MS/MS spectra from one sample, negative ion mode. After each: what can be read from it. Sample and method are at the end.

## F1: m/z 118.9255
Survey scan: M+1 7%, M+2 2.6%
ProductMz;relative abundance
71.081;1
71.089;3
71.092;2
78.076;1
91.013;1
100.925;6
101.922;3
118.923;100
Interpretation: Reads as inorganic or metal-containing ion. tR 39.3 min. CE 21.5.

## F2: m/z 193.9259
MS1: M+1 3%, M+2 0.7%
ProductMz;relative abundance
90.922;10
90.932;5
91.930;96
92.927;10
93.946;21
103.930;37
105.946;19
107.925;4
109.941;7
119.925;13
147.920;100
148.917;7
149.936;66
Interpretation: Reads as inorganic or metal-containing ion. tR 39.3 min. CE 21.5.

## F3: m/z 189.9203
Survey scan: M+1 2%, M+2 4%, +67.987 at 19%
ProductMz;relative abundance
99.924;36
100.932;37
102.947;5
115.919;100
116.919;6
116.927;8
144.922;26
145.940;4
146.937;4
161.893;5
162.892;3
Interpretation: Reads as inorganic or metal-containing ion. tR 39.3 min. CE 21.5.

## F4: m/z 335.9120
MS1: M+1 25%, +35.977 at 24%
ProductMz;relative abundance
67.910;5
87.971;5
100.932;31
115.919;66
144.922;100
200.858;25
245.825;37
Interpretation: Reads as inorganic or metal-containing ion. tR 39.3 min. CE 21.5.

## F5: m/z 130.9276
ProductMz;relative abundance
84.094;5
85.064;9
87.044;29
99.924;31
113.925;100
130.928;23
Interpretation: Reads as inorganic or metal-containing ion. tR 39.3 min. CE 21.5.

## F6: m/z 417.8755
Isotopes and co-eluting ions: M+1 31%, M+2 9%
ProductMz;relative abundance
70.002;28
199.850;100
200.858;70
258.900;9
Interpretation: Reads as inorganic or metal-containing ion. This scan alone may not settle the call. tR 39.3 min. CE 21.5.

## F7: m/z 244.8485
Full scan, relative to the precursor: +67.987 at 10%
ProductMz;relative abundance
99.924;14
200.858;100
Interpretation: Reads as inorganic or metal-containing ion. This scan alone may not settle the call. tR 39.3 min. CE 21.5.

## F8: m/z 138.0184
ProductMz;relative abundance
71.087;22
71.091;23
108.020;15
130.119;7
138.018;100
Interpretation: Reads as inorganic or metal-containing ion. This scan alone may not settle the call. tR 39.3 min. CE 21.5.

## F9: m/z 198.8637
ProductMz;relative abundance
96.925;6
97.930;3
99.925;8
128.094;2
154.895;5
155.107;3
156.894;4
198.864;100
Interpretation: Reads as inorganic or metal-containing ion. tR 39.3 min. CE 21.5.

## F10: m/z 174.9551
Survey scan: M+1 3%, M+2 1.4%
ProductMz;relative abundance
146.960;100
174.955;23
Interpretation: Reads as inorganic or metal-containing ion. This scan alone may not settle the call. tR 39.3 min. CE 21.5.

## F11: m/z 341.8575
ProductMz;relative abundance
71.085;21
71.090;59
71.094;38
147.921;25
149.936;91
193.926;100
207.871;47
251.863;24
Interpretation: Reads as inorganic or metal-containing ion. tR 39.3 min. CE 21.5.

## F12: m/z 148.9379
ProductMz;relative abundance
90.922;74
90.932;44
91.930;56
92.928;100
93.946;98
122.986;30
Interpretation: Reads as inorganic or metal-containing ion. The spectrum may be mixed. tR 39.3 min. CE 21.5.

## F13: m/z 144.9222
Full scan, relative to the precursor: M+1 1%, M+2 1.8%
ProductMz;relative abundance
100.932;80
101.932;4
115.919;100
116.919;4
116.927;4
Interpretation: Reads as inorganic or metal-containing ion. tR 39.3 min. CE 21.5.

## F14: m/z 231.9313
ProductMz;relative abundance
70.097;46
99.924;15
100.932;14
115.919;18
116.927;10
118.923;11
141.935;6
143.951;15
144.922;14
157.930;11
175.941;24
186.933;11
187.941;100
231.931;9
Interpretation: Reads as inorganic or metal-containing ion. tR 39.3 min. CE 21.5.

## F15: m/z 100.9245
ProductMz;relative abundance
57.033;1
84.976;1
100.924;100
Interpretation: Reads as inorganic or metal-containing ion. This scan alone may not settle the call. The spectrum may be mixed. tR 39.3 min. CE 21.5.

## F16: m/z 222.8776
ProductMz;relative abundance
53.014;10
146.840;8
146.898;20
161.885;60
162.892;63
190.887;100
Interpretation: Reads as inorganic or metal-containing ion. tR 39.3 min. CE 21.5.

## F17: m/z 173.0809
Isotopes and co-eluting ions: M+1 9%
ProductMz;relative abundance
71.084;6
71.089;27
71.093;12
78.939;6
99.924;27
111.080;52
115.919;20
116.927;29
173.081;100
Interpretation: Reads as inorganic or metal-containing ion. This scan alone may not settle the call. tR 39.3 min. CE 21.5.

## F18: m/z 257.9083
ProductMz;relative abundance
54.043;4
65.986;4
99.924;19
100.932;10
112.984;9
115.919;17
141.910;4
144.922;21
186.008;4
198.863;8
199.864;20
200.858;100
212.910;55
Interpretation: Reads as inorganic or metal-containing ion. tR 39.3 min. CE 21.5.

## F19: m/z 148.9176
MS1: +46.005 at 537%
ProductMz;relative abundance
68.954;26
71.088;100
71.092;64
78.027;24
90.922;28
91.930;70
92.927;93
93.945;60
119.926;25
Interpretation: Reads as inorganic or metal-containing ion. tR 39.3 min. CE 21.5.

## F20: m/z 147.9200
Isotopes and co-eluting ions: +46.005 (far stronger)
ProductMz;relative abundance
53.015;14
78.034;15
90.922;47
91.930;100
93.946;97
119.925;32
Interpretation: Reads as inorganic or metal-containing ion. tR 39.4 min. CE 21.5.

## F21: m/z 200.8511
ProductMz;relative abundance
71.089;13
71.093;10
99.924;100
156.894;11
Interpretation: Reads as inorganic or metal-containing ion. This scan alone may not settle the call. The spectrum may be mixed. tR 39.4 min. CE 21.5.

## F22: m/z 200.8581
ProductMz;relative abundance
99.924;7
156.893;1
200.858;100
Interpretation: Reads as inorganic or metal-containing ion. This scan alone may not settle the call. tR 39.4 min. CE 21.5.

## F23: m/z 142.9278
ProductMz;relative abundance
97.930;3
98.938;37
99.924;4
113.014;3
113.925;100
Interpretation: Reads as inorganic or metal-containing ion. This scan alone may not settle the call. tR 39.4 min. CE 21.5.

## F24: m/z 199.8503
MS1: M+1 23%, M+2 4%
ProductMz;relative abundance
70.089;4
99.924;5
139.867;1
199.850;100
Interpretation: Reads as inorganic or metal-containing ion. This scan alone may not settle the call. tR 39.4 min. CE 21.5.

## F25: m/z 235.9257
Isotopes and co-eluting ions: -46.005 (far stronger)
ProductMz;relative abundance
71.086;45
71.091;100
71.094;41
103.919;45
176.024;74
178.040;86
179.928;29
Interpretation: Reads as inorganic or metal-containing ion. This scan alone may not settle the call. tR 39.4 min. CE 21.5.

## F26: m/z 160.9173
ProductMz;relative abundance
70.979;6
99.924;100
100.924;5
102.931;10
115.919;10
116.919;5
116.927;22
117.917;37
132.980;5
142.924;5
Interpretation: Reads as inorganic or metal-containing ion. The spectrum may be mixed. tR 39.4 min. CE 21.5.

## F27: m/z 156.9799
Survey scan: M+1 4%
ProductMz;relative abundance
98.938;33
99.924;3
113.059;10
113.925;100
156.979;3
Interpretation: Reads as inorganic or metal-containing ion. tR 39.4 min. CE 21.5.

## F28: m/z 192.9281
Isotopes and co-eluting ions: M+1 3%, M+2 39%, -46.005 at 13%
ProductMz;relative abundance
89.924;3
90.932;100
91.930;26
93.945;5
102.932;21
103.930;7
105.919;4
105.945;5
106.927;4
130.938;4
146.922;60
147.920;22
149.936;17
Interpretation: Reads as inorganic or metal-containing ion. tR 39.4 min. CE 21.5.

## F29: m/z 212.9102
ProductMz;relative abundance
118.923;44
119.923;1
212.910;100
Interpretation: Reads as inorganic or metal-containing ion. tR 39.4 min. CE 21.5.

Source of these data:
Sample origin: Solanum lycopersicum
Mass spectrometer: Thermo Q Exactive Plus Orbitrap
Extract: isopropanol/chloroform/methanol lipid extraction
Material: roots
Treatment: control (no waterlogging)
Method: C30 reversed phase, negative mode
Strain: Moneymaker
Run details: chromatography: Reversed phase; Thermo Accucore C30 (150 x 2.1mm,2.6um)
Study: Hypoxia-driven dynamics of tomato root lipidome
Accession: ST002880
